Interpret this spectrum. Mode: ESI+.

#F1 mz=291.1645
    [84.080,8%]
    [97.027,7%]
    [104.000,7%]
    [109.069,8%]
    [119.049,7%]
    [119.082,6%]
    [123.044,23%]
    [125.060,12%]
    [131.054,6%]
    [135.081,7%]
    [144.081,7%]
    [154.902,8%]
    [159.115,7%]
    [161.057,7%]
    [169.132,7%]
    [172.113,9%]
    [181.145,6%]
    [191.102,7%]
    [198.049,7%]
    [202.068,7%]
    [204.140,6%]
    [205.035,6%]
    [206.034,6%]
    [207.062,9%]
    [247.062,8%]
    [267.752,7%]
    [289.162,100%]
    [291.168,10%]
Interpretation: Small ions: 172.113 C12H14N+, 144.081 C10H10N+, 84.080 C5H10N+. RT = 2.3 min

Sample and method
Source: Homo sapiens
MS platform: maXis
Preparation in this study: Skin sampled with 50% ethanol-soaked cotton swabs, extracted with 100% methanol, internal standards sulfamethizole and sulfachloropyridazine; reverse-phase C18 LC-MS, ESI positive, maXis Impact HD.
Clinical group: transplant recipients, chronic illness
Material: hand skin swab
Treatment: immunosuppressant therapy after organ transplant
Side: Left
Time: lab visit
Method: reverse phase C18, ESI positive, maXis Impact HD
Extract: methanol 100%
Project: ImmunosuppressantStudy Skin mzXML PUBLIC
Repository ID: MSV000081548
